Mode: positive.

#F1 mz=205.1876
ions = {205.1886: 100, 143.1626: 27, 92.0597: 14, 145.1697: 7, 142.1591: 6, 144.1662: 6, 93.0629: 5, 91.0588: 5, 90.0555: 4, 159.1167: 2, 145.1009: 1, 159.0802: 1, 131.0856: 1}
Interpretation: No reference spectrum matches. No confident formula. Elutes at 5.0 min.

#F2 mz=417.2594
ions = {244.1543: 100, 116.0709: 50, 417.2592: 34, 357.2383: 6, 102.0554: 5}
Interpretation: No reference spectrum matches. No confident formula. Low-mass fragments fit 116.0709 C5H10NO2+, 102.0554 C4H8NO2+. Elutes at 4.3 min.

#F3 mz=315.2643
ions = {315.2642: (100, "precursor"), 114.0917: (82, "C6H12NO+"), 142.1591: (52, "C9H20N+"), 174.1127: (6, "C8H16NO3+")}
Interpretation: Tentatively 5-[4-(octylamino)butylamino]-5-oxopentanoic acid, CCCCCCCCNCCCCNC(=O)CCCC(=O)O or a related isomer (C17H34N2O3, [M+H]+). Confidence 0.50. Elutes at 6.4 min.

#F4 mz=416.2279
ions = {216.1230: (100, "C10H18NO4+"), 416.2289: (40, "precursor"), 123.1170: (28, "C9H15+"), 159.0652: (27, "C7H11O4+"), 202.1074: (11, "C9H16NO4+"), 81.0704: (10, "C6H9+"), 102.0917: (8, "C5H12NO+"), 99.0445: (7, "C5H7O2+"), 84.0813: (7, "C5H10N+"), 381.1182: 6, 115.0392: (6, "C5H7O3+"), 242.1387: (5, "C12H20NO4+"), 335.1126: 4, 363.1449: 4, 176.0917: (4, "C7H14NO4+"), 363.1075: 4, 381.1563: 4, 317.1388: 3, 317.1019: 3, 353.1232: 3, 335.1497: 3}
Interpretation: Ion C20H34NO8+, likely [M+H]+ of C20H33NO8; structure open. Confidence 0.78. Elutes at 4.1 min.
Chance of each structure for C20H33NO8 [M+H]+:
COC(=O)CCC(=O)OCCN1C(C)(C)CC(OC(=O)CCC(=O)O)CC1(C)C (in silico) (0.13)
other (0.87)

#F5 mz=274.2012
ions = {274.2014: (100, "precursor"), 214.1801: (32, "C12H24NO2+"), 142.1591: (27, "C9H20N+"), 116.0709: (26, "C5H10NO2+"), 102.0554: (11, "C4H8NO2+"), 162.0762: (8, "C6H12NO4+"), 84.0450: (6, "C4H6NO+"), 228.1959: (5, "C13H26NO2+"), 239.1279: 4, 130.0499: (4, "C5H8NO3+"), 202.1804: (3, "C11H24NO2+"), 211.1325: 2, 193.1222: (2, "C12H17O2+"), 257.1386: 2, 145.0497: (2, "C6H9O4+"), 221.1175: 2, 256.0955: 1, 115.0391: (1, "C5H7O3+"), 256.1347: 1, 133.1013: 1, 81.0704: 1, 113.0599: 1, 242.0786: 1, 175.1117: 1}
Interpretation: Ion C14H28NO4+, likely [M+H]+ of C14H27NO4; structure open. Class: Carboxylic acids and derivatives. Confidence 0.85. Elutes at 5.7 min.
Chance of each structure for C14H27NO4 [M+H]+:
3-[2-carboxyethyl(octyl)amino]propanoic acid, CCCCCCCCN(CCC(=O)O)CCC(=O)O (0.10)
other (0.90)

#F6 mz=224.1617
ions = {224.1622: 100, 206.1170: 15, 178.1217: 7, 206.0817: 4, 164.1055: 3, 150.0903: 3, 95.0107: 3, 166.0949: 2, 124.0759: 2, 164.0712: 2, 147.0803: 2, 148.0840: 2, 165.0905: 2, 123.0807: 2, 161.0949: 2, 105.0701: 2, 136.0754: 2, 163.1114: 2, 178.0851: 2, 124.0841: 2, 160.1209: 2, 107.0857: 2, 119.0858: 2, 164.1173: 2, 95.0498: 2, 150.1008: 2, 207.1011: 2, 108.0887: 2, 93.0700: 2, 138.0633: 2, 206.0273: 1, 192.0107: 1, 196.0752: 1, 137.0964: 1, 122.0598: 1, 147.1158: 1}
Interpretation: Composition C11H23NNaO2+; not identified further. This ion alone may not settle the call. Elutes at 5.0 min.

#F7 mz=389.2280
ions = {216.1232: (100, "C10H18NO4+"), 389.2270: (33, "precursor"), 102.0554: (16, "C4H8NO2+"), 116.0710: (9, "C5H10NO2+"), 115.0757: (9, "C6H11O2+"), 329.2073: (8, "C16H29N2O5+"), 84.0450: (7, "C4H6NO+"), 168.1019: (4, "C9H14NO2+"), 126.0915: 3}
Interpretation: Ion formula probably C18H33N2O7+. Confidence 0.51. Elutes at 3.7 min.

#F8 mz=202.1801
ions = {202.1801: (100, "precursor"), 142.1591: (46, "C9H20N+"), 90.0555: (27, "C3H8NO2+")}
Interpretation: Ion C11H24NO2+, likely [M+H]+ of C11H23NO2; structure open. Class: Carboxylic acids and derivatives. Confidence 0.97. Elutes at 5.3 min.

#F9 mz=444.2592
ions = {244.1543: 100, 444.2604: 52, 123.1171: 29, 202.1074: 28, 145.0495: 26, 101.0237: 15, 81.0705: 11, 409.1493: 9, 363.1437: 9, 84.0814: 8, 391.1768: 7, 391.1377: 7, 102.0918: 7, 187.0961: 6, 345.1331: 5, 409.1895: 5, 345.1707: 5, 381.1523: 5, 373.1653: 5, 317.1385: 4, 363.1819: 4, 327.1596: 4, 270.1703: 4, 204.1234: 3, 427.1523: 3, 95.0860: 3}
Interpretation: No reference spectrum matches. No confident formula. Low-mass fragments fit 123.1171 C9H15+, 102.0918 C5H12NO+, 101.0237 C4H5O3+, 84.0814 C5H10N+, 81.0705 C6H9+. Elutes at 5.4 min.

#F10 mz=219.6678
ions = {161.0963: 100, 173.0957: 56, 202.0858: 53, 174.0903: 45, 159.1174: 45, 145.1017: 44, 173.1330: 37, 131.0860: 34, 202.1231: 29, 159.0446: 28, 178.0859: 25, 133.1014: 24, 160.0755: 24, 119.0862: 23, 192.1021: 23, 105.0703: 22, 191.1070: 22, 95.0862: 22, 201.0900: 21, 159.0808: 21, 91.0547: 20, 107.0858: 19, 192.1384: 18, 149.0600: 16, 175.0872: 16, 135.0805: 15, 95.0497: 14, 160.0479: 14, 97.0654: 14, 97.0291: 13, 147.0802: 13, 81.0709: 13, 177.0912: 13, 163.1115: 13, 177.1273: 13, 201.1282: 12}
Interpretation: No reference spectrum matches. No confident formula. Elutes at 5.2 min.

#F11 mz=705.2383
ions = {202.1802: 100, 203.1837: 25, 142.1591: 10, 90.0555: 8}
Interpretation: Ion formula probably C34H41O16+. This ion alone may not settle the call. Some main peaks are unassigned, so the spectrum may be mixed. Elutes at 5.0 min.

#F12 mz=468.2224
ions = {202.1802: (100, "C11H24NO2+"), 433.1428: 19, 387.1399: 13, 142.1591: 12, 415.1302: 11, 203.1837: 10, 451.1557: 10, 369.1303: 9, 405.1520: 8, 341.1382: 8, 415.1778: (7, "C23H27O7+"), 90.0554: 7, 387.1815: (6, "C22H27O6+"), 397.1702: 6, 369.1752: 6, 433.1941: 5, 359.1491: (5, "C20H23O6+"), 295.1332: 5, 323.1617: 4, 325.1432: 4, 253.1232: 4, 323.1312: 4, 281.1176: 4, 283.1334: 4, 327.1224: 4, 343.1540: 4, 351.1605: 4, 313.1433: 4, 297.1482: 4, 373.1281: 4, 239.1065: 4, 351.1213: 3, 281.1540: 3, 345.1335: 3, 397.1260: 3, 109.0654: 3}
Interpretation: Ion formula probably C23H34NO9+. The call may need more than this one scan. Confidence 0.71. Elutes at 4.9 min.

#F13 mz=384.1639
ions = {349.1279: 100, 367.1385: 73, 303.1229: (70, "C17H19O5+"), 321.1333: (62, "C17H21O6+"), 349.1656: 57, 331.1174: 52, 331.1544: 45, 303.1593: 40, 257.1175: (37, "C16H17O3+"), 275.1280: (35, "C16H19O4+"), 285.1124: (33, "C17H17O4+"), 367.1766: 32, 285.1488: 32, 215.1070: (21, "C14H15O2+"), 229.1223: (20, "C15H17O2+"), 243.1017: (19, "C15H15O3+"), 313.1433: 19, 257.1536: (19, "C17H21O2+"), 259.1333: (19, "C16H19O3+"), 321.1694: 17, 231.1380: (16, "C15H19O2+"), 171.1169: (16, "C13H15+"), 289.1074: (16, "C16H17O5+"), 261.1125: (16, "C15H17O4+"), 241.1222: (14, "C16H17O2+"), 213.1278: (14, "C15H17O+"), 243.1378: (14, "C16H19O2+"), 217.1228: (14, "C14H17O2+"), 313.1069: 13, 203.1069: (13, "C13H15O2+"), 173.0965: (13, "C12H13O+"), 307.1175: 13, 199.1120: (13, "C14H15O+"), 289.1435: (12, "C17H21O4+"), 239.1074: (12, "C16H15O2+"), 384.1596: 12}
Interpretation: Ion C18H26NO8+, likely [M+NH4]+ of C18H22O8; structure open. Confidence 0.97. Elutes at 5.1 min.

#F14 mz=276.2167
ions = {276.2173: (100, "precursor"), 142.1591: (92, "C9H20N+"), 117.0549: (34, "C5H9O3+"), 202.1802: (12, "C11H24NO2+"), 213.1116: 5, 258.1122: 4, 129.0911: 3}
Interpretation: Ion C14H30NO4+, likely [M+H]+ of C14H29NO4; structure open. Confidence 0.82. Elutes at 4.9 min.
Chance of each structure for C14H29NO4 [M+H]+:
CCCCCCCCNCCC(=O)OCC(O)CO (in silico) (0.17)
other (0.83)

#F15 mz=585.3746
ions = {585.3750: (100, "precursor"), 102.0918: (94, "C5H12NO+"), 202.1075: (45, "C9H16NO4+"), 123.1171: (15, "C9H15+"), 84.0814: (14, "C5H10N+"), 145.0497: (10, "C6H9O4+"), 284.1855: 10, 302.1967: (7, "C15H28NO5+"), 128.1071: (6, "C7H14NO+"), 485.3590: (6, "C26H49N2O6+"), 385.2700: (5, "C20H37N2O5+"), 81.0705: (5, "C6H9+"), 467.3479: 5, 402.2117: 4, 184.1696: (4, "C11H22NO+"), 228.1234: 3}
Interpretation: Ion formula probably C30H53N2O9+. Confidence 0.69. Elutes at 3.4 min.
Chance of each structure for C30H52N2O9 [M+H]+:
CC1(C)CC(OC(=O)CCC(=O)OC2CC(C)(C)N(CCOC(=O)CCC(=O)O)C(C)(C)C2)CC(C)(C)N1CCO (in silico) (0.10)
other (0.90)

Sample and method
Source given for the study: environmental samples
Acquired on: Q Exactive
Preparation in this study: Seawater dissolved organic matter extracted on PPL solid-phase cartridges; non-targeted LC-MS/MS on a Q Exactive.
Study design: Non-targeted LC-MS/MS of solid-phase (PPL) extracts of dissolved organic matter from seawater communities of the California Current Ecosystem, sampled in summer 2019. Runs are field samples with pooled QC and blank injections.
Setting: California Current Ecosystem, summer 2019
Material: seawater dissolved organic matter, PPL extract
Extract: PPL solid-phase extraction
Title: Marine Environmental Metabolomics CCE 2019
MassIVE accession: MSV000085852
